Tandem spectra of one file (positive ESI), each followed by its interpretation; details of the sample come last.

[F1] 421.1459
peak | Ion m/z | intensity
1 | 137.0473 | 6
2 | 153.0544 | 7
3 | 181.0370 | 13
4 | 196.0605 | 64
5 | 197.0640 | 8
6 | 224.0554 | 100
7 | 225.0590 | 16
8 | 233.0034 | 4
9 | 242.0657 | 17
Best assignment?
Peaks explained: 242.0657 C10H12NO6+, 224.0554 C10H10NO5+, 196.0605 C9H10NO4+. Likely COc1ccc2c(c1OC)OC(OC1OC(CO)C(O)C(O)C1O)C(=O)N2O or a close isomer (C16H21NO11, [M+NH4]+). Likely class: Organooxygen compounds. tR 42 s.
Structure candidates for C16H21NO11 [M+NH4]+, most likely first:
COc1ccc2c(c1OC)OC(OC1OC(CO)C(O)C(O)C1O)C(=O)N2O, p=0.72
something else, p=0.28

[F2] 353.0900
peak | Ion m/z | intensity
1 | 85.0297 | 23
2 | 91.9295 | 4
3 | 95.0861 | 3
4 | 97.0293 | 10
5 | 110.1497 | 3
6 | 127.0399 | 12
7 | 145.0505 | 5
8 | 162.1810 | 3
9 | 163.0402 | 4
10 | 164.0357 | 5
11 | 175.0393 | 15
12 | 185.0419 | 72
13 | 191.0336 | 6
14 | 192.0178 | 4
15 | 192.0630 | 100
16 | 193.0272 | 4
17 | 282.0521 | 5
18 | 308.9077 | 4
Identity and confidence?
Low-mass fragments fit 127.0399 C6H7O3+, 97.0293 C5H5O2+. No confident formula. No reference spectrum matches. tR 51 s.

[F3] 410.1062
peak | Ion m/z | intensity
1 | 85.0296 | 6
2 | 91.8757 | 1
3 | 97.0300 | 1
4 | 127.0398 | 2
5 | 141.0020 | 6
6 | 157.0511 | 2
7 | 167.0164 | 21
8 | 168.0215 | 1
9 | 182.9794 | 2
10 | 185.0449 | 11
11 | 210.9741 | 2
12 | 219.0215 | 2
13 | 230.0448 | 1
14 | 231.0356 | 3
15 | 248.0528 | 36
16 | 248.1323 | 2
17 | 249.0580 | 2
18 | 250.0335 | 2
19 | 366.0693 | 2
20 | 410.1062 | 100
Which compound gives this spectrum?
Precursor loses C6H10O5 to 248.0528. Likely formula C16H21NO10 ([M+Na]+, ion C16H21NNaO10+). A better scan would help confirm this. tR 39 s.
Structure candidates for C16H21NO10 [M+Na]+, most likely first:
COc1ccc2c(c1OC)OC(OC1OC(CO)C(O)C(O)C1O)C(=O)N2, p=0.34
CON1C(=O)C(OC2OC(CO)C(O)C(O)C2O)Oc2cc(CO)ccc21, p=0.03
something else, p=0.63

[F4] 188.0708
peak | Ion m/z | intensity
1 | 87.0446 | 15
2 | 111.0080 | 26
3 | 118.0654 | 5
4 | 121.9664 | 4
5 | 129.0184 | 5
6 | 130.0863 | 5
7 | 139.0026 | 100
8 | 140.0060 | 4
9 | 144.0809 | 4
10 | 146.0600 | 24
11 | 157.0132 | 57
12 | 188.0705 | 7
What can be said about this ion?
Precursor loses C2H2O to 146.0600. Fragment formulas: 146.0600 C9H8NO+, 118.0654 C8H8N+. Best ion formula, uncertain: C11H10NO2+. Possibly formed in the source. Some main peaks are unassigned, so the spectrum may be mixed. tR 36 s.

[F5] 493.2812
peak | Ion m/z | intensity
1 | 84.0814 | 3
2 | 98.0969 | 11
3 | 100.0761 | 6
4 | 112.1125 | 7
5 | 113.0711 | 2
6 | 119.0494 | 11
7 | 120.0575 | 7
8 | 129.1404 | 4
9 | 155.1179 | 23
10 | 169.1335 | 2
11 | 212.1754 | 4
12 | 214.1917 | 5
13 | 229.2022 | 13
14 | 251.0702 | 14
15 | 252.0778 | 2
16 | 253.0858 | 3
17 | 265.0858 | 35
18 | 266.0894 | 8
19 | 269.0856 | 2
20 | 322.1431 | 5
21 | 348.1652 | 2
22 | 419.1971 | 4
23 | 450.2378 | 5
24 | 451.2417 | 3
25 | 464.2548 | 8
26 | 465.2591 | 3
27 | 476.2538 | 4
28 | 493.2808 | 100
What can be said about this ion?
Peaks explained: 265.0858 C17H13O3+, 251.0702 C16H11O3+, 155.1179 C8H15N2O+. Tentatively O=C1C2c3cc(ccc3OC2c2ccc(O)cc2)C2CC(O)=NCCCN1CCCCNCCCN2 or a related isomer (C28H36N4O4, [M+H]+). Likely class: 2-arylbenzofuran flavonoids. tR 52 s.
Structure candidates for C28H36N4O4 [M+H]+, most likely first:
O=C1C2c3cc(ccc3OC2c2ccc(O)cc2)C2CC(O)=NCCCN1CCCCNCCCN2, p=0.35
O=C1CC2NCCCNCCCCN(CCCN1)C(=O)C=Cc1ccc(O)c(c1)Oc1ccc2cc1, p=0.12
O=C1CC2NCCCNCCCCN(CCCN1)C(=O)C1c3c(cccc32)OC1c1ccc(O)cc1, p=0.11
O=C1CC2NCCCCNCCCN(CCCN1)C(=O)C1c3cc2ccc3OC1c1ccc(O)cc1, p=0.06
something else, p=0.36

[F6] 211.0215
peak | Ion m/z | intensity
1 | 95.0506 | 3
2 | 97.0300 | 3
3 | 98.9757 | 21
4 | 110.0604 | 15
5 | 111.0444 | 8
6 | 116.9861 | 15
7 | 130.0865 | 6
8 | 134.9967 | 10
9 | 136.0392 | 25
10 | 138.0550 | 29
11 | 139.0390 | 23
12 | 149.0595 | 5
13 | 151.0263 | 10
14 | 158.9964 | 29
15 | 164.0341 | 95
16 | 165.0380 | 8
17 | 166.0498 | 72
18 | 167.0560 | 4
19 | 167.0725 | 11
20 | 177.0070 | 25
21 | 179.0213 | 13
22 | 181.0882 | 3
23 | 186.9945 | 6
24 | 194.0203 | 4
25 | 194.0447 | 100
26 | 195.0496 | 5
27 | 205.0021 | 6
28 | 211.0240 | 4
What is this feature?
The ion is C7H8NaO6+. This ion alone may not settle the call. Some main peaks are unassigned, so the spectrum may be mixed. tR 49 s.

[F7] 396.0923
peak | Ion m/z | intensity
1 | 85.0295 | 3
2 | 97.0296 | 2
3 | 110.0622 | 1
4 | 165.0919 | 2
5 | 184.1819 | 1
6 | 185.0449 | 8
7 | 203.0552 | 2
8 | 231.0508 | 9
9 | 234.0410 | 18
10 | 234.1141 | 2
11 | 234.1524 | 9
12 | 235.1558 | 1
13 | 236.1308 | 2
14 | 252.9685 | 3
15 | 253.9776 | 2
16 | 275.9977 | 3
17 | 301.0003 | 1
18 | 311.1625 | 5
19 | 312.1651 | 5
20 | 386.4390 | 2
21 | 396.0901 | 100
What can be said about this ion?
Precursor loses C6H10O5 to 234.0410. Assigned ions: 234.0410 C11H8NO5+, 231.0508 C9H11O7+, 185.0449 C8H9O5+, 85.0295 C4H5O2+. Likely formula C15H19NO10 ([M+Na]+, ion C15H19NNaO10+). tR 41 s.
Structure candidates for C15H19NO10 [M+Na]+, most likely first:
DIMBOA + O-Hex, COc1ccc2c(c1)OC(OC1OC(CO)C(O)C(O)C1O)C(=O)N2O, p=0.32
COC(=O)CC(C=CC(=O)O)=C(C#N)OC1OC(CO)C(O)C(O)C1O, p=0.07
something else, p=0.61

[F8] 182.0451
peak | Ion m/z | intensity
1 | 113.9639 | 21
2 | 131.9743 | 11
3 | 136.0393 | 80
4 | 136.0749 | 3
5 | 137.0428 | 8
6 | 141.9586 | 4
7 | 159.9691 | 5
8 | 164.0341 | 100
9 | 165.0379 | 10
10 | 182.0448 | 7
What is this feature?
Precursor loses H2O to 164.0341, CH2O2 to 136.0393. Fragments: 164.0341 C8H6NO3+, 136.0393 C7H6NO2+. Likely DIBOA, O=C1C(O)Oc2ccccc2N1O (C8H7NO4, [M+H]+). tR 37 s.
Structure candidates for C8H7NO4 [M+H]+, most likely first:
DIBOA, O=C1C(O)Oc2ccccc2N1O, p=0.76
O=C1Nc2ccc(O)cc2OC1O, p=0.04
something else, p=0.20

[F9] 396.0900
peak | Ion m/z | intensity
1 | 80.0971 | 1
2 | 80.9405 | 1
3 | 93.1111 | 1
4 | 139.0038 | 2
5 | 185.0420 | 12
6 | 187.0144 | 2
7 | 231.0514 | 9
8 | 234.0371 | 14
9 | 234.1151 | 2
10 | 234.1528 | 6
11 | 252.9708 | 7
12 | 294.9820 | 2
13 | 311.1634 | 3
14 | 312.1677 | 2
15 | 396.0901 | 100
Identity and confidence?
Precursor loses C6H10O5 to 234.0371. Main product ions: 234.0371 C9H9NNaO5+, 231.0514 C9H11O7+, 185.0420 C6H10NaO5+. Likely formula C15H19NO10 ([M+Na]+, ion C15H19NNaO10+). tR 47 s.
Structure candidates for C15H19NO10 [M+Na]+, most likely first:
DIMBOA + O-Hex, COc1ccc2c(c1)OC(OC1OC(CO)C(O)C(O)C1O)C(=O)N2O, p=0.33
COC(=O)CC(C=CC(=O)O)=C(C#N)OC1OC(CO)C(O)C(O)C1O, p=0.07
something else, p=0.60

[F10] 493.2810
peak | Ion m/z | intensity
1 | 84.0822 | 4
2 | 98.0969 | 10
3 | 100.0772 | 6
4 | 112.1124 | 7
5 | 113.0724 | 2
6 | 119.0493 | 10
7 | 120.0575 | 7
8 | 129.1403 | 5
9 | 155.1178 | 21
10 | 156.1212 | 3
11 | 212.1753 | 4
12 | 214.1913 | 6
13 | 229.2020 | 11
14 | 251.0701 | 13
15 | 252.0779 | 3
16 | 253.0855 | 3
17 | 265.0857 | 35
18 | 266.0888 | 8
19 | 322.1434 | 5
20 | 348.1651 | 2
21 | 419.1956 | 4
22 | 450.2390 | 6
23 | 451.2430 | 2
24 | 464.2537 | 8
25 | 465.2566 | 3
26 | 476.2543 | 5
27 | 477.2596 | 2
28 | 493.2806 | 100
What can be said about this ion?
Precursor loses NH3 to 476.2543. Assigned ions: 265.0857 C17H13O3+, 155.1178 C8H15N2O+. Tentatively O=C1C2c3cc(ccc3OC2c2ccc(O)cc2)C2CC(O)=NCCCN1CCCCNCCCN2 or a related isomer (C28H36N4O4, [M+H]+). Likely class: 2-arylbenzofuran flavonoids. tR 46 s.
Structure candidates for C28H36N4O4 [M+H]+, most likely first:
O=C1C2c3cc(ccc3OC2c2ccc(O)cc2)C2CC(O)=NCCCN1CCCCNCCCN2, p=0.35
O=C1CC2NCCCNCCCCN(CCCN1)C(=O)C=Cc1ccc(O)c(c1)Oc1ccc2cc1, p=0.12
O=C1CC2NCCCNCCCCN(CCCN1)C(=O)C1c3c(cccc32)OC1c1ccc(O)cc1, p=0.11
O=C1CC2NCCCCNCCCN(CCCN1)C(=O)C1c3cc2ccc3OC1c1ccc(O)cc1, p=0.06
something else, p=0.36

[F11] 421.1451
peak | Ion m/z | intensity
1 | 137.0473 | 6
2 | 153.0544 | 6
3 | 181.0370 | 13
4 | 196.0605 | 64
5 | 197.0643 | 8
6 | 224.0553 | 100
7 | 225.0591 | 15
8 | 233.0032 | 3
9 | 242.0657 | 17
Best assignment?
Fragments: 242.0657 C10H12NO6+, 224.0553 C10H10NO5+, 196.0605 C9H10NO4+. Likely COc1ccc2c(c1OC)OC(OC1OC(CO)C(O)C(O)C1O)C(=O)N2O or a close isomer (C16H21NO11, [M+NH4]+). tR 48 s.
Structure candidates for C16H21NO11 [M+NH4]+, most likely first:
COc1ccc2c(c1OC)OC(OC1OC(CO)C(O)C(O)C1O)C(=O)N2O, p=0.72
something else, p=0.28

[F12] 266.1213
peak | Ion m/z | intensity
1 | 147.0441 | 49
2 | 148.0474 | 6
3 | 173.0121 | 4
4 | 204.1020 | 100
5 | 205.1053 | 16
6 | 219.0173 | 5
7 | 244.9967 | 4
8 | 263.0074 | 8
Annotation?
Fragment formulas: 204.1020 C12H14NO2+, 147.0441 C9H7O2+. Likely formula C14H20NO2S ([M]+, ion C14H20NO2S+). tR 44 s.
Structure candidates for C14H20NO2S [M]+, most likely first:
C[S+](C)CCCNC(=O)C=Cc1ccc(O)cc1 (in silico), p=0.24
something else, p=0.76

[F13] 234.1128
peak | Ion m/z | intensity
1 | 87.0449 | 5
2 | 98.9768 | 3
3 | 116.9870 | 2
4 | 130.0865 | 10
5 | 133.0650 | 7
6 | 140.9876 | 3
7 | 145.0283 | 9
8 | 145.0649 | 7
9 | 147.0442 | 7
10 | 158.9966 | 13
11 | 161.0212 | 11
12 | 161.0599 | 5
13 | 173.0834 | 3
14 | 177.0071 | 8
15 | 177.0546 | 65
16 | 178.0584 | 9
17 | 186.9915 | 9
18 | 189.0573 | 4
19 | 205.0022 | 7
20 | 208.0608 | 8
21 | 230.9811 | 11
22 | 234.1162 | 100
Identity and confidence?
Formula candidates: C13H16NO3+ (score 0.80, explains 48%). Top candidate: [M+H]+ of C13H15NO3. Under C13H16NO3+: main product ions: 177.0546 C10H9O3+, 130.0865 C6H12NO2+. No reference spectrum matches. tR 48 s.

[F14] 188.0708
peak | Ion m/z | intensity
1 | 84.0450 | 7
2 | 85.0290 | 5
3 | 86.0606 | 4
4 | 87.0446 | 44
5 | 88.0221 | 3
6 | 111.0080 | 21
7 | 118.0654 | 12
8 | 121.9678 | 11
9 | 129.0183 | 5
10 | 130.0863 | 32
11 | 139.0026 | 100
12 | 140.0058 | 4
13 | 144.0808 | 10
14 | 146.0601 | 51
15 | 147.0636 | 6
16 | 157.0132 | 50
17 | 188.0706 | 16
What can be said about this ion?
Precursor loses C2H2O to 146.0601. Main product ions: 146.0601 C9H8NO+, 144.0808 C10H10N+, 118.0654 C8H8N+, 85.0290 C4H5O2+, 84.0450 C4H6NO+. Best ion formula, uncertain: C11H10NO2+. Possibly formed in the source. Some main peaks are unassigned, so the spectrum may be mixed. tR 50 s.

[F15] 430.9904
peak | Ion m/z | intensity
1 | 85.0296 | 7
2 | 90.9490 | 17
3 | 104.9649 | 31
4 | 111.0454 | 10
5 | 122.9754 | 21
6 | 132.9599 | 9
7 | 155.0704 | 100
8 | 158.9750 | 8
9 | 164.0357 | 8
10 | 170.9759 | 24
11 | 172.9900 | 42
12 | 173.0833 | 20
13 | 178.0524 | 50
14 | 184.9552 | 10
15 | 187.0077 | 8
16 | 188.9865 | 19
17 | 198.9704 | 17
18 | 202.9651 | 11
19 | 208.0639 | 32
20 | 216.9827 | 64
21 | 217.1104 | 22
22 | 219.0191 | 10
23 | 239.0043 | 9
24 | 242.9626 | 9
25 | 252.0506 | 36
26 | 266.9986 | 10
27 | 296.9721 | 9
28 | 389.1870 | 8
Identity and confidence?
Formula candidates: C15H16BrN2O6S+ (score 0.30, explains 93%). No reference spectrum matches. tR 48 s.

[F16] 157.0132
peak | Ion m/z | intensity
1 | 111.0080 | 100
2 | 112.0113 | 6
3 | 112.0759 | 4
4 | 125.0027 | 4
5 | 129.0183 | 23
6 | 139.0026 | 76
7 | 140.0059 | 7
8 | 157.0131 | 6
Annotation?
Precursor loses H2O to 139.0026, CO to 129.0183, CH2O2 to 111.0080. Assigned ions: 129.0183 C5H5O4+, 111.0080 C5H3O3+. Tentatively Aconitic acid, O=C(O)C=C(CC(=O)O)C(=O)O or a related isomer (C6H6O6, [M+H-H2O]+). tR 47 s.
Structure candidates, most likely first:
Citric acid, O=C(O)CC(O)(CC(=O)O)C(=O)O as [M+H-2H2O]+, p=0.30
Aconitic acid, O=C(O)C=C(CC(=O)O)C(=O)O as [M+H-H2O]+, p=0.19
3,4-dihydroxyhexa-2,4-dienedioic acid, O=C(O)C=C(O)C(O)=CC(=O)O as [M+H-H2O]+, p=0.03
something else, p=0.48

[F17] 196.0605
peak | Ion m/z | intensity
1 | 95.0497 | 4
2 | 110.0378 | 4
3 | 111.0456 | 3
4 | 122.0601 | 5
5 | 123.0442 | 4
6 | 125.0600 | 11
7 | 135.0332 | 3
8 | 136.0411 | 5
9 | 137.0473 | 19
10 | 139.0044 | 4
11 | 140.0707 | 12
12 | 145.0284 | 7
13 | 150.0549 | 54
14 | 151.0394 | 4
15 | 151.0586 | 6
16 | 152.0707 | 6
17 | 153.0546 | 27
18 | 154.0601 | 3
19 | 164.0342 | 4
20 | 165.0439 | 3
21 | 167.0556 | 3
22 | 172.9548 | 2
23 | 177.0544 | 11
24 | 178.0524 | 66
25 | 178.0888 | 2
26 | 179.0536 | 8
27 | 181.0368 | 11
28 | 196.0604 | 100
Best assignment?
Precursor loses HNCO to 153.0546, CH2O2 to 150.0549. Peaks explained: 153.0546 C8H9O3+, 152.0707 C8H10NO2+, 150.0549 C8H8NO2+, 140.0707 C7H10NO2+, 125.0600 C7H9O2+, 122.0601 C7H8NO+. Likely formula C9H9NO4 ([M+H]+, ion C9H10NO4+). tR 49 s.

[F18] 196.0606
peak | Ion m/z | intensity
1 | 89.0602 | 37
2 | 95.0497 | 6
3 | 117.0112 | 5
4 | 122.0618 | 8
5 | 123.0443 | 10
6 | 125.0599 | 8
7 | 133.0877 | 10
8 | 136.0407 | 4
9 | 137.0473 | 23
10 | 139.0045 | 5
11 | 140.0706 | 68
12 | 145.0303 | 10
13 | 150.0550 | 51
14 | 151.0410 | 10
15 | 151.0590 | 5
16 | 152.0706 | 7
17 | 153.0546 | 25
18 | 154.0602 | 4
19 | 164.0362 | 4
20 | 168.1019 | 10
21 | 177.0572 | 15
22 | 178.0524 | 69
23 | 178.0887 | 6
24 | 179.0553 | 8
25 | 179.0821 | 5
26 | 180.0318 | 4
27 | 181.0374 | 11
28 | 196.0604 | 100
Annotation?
Precursor loses HNCO to 153.0546, CO2 to 152.0706, CH2O2 to 150.0550. Fragments: 153.0546 C8H9O3+, 152.0706 C8H10NO2+, 150.0550 C8H8NO2+, 140.0706 C7H10NO2+, 125.0599 C7H9O2+, 123.0443 C7H7O2+. Likely formula C9H9NO4 ([M+H]+, ion C9H10NO4+). tR 36 s.

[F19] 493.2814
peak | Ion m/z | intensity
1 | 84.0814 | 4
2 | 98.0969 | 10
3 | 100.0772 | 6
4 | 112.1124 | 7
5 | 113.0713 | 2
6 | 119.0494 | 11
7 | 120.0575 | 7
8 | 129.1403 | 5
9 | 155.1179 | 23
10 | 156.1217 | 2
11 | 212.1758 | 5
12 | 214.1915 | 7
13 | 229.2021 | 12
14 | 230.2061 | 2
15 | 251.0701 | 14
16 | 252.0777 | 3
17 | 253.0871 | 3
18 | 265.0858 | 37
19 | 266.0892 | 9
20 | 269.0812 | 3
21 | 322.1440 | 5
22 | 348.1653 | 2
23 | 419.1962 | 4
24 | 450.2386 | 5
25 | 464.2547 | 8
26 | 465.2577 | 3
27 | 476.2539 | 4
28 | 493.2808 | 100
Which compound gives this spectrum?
Peaks explained: 265.0858 C17H13O3+, 251.0701 C16H11O3+, 229.2021 C11H25N4O+, 155.1179 C8H15N2O+, 119.0494 C8H7O+, 98.0969 C6H12N+. Tentatively O=C1C2c3cc(ccc3OC2c2ccc(O)cc2)C2CC(O)=NCCCN1CCCCNCCCN2 or a related isomer (C28H36N4O4, [M+H]+). Likely class: 2-arylbenzofuran flavonoids. tR 40 s.
Structure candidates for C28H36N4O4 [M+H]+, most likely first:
O=C1C2c3cc(ccc3OC2c2ccc(O)cc2)C2CC(O)=NCCCN1CCCCNCCCN2, p=0.35
O=C1CC2NCCCNCCCCN(CCCN1)C(=O)C=Cc1ccc(O)c(c1)Oc1ccc2cc1, p=0.12
O=C1CC2NCCCNCCCCN(CCCN1)C(=O)C1c3c(cccc32)OC1c1ccc(O)cc1, p=0.11
O=C1CC2NCCCCNCCCN(CCCN1)C(=O)C1c3cc2ccc3OC1c1ccc(O)cc1, p=0.06
something else, p=0.36

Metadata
Source: Zea mays
Instrument: Q-Exactive
Health: infected
Method: Q-Exactive LC-MS/MS
Dataset: 3D-Maize I
